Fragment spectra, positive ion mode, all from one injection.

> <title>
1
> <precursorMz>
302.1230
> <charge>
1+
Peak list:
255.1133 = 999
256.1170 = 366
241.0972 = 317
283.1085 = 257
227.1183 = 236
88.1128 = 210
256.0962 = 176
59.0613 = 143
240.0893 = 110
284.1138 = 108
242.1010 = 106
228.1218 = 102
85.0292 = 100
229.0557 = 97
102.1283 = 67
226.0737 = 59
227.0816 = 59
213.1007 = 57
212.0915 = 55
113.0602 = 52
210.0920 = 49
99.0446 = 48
Likely formula C16H16N2O4 ([M+H]+, ion C16H17N2O4+). What was isolated is the M+1 isotope of that ion. RT 1.8 min.

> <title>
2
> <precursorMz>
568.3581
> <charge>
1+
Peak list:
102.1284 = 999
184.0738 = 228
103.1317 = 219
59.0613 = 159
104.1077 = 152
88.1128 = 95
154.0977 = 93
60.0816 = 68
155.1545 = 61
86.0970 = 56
Tentative composition C27H55NO9P+. Class: Glycerophospholipids. A better scan would help confirm this. RT 2.1 min.
Annotated peaks: 60.0816: C3H10N+ | 86.0970: C5H12N+ | 88.1128: C5H14N+ | 102.1284: C6H16N+ | 104.1077: C5H14NO+ | 184.0738: C5H15NO4P+

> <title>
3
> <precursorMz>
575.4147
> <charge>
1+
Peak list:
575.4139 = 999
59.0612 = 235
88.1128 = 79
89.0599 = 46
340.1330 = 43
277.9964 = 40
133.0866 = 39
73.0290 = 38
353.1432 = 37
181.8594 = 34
Composition C29H60NaO9+; not identified further. Another ion of the same compound would help confirm this. RT 4.2 min.

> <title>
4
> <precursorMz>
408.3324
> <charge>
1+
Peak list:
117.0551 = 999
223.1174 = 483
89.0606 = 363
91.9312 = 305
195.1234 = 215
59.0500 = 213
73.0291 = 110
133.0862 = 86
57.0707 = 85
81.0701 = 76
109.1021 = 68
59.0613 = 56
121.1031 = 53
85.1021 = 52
[M+NH4]+ of C21H42O6; a weak lead is methyl 2-[2-[2-(2-dodecoxyethoxy)ethoxy]ethoxy]acetate, CCCCCCCCCCCCOCCOCCOCCOCC(=O)OC or something close to it. Class: Carboxylic acids and derivatives. RT 4.4 min.
Ranked candidates for C21H42O6 [M+NH4]+: methyl 2-[2-[2-(2-dodecoxyethoxy)ethoxy]ethoxy]acetate, CCCCCCCCCCCCOCCOCCOCCOCC(=O)OC, p=65% | something else, p=35%
Annotated peaks: 57.0707: C4H9+ | 59.0500: C3H7O+ | 73.0291: C3H5O2+ | 81.0701: C6H9+ | 85.1021: C6H13+ | 109.1021: C8H13+ | 117.0551: C5H9O3+ | 121.1031: C9H13+ | 195.1234: C8H19O5+ | 223.1174: C9H19O6+

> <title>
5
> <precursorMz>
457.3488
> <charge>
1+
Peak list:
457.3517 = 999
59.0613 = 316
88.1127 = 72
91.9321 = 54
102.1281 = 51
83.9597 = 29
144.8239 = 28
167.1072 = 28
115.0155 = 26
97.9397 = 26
Composition C24H50NaO6+; not identified further. Another ion of the same compound would help confirm this. RT 5.0 min.

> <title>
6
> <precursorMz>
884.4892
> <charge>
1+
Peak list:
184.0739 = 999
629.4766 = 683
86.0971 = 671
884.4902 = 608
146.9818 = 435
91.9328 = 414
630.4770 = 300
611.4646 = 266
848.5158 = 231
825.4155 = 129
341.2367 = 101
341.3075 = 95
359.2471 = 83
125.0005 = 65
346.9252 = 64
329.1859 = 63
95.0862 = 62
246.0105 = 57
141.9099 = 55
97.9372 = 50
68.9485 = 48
Mass differences fit HCl to 848.5158, C3H9N to 825.4155. Low-mass fragments fit 95.0862 C7H11+, 86.0971 C5H12N+. Formula: undetermined. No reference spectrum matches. RT 6.7 min.

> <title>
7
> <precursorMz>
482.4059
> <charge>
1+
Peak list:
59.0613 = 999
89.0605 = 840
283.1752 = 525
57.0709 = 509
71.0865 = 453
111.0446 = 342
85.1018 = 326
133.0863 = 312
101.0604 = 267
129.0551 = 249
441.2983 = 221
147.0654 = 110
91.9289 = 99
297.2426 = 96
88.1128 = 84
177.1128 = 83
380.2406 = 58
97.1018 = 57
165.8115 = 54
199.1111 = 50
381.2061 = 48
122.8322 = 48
Likely formula C25H52O7 ([M+NH4]+, ion C25H56NO7+). Class: Organooxygen compounds. A better scan would help confirm this. RT 7.0 min.
Ranked candidates for C25H52O7 [M+NH4]+: CCCCCCCCCCCCCOCCOCCOCCOCCOCCOCCO, p=23% | CC(C)CCCCCCCCCCOCCOCCOCCOCCOCCOCCO, p=6% | something else, p=71%
Annotated peaks: 57.0709: C4H9+ | 71.0865: C5H11+ | 85.1018: C6H13+ | 97.1018: C7H13+ | 101.0604: C5H9O2+ | 111.0446: C6H7O2+ | 129.0551: C6H9O3+ | 147.0654: C6H11O4+ | 283.1752: C12H27O7+

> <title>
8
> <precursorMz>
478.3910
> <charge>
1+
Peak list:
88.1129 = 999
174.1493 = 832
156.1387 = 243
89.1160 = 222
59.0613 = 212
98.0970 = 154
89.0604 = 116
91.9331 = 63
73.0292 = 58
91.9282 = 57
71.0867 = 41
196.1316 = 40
Tentative composition C29H52NO4+. RT 7.3 min.
Annotated peaks: 71.0867: C5H11+ | 73.0292: C3H5O2+ | 88.1129: C5H14N+ | 98.0970: C6H12N+ | 156.1387: C9H18NO+ | 174.1493: C9H20NO2+

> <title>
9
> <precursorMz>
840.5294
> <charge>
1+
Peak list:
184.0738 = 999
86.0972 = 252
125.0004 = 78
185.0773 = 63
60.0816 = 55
Low-mass fragments fit 86.0972 C5H12N+, 60.0816 C3H10N+. Formula: undetermined. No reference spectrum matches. RT 9.9 min.

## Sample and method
Species: Homo sapiens
Mass spectrometer: Q-Exactive
Preparation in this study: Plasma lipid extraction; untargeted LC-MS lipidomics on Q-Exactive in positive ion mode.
Material: plasma
Clinical group: early-stage lung cancer
Method: positive mode LC-MS, Q-Exactive
Title: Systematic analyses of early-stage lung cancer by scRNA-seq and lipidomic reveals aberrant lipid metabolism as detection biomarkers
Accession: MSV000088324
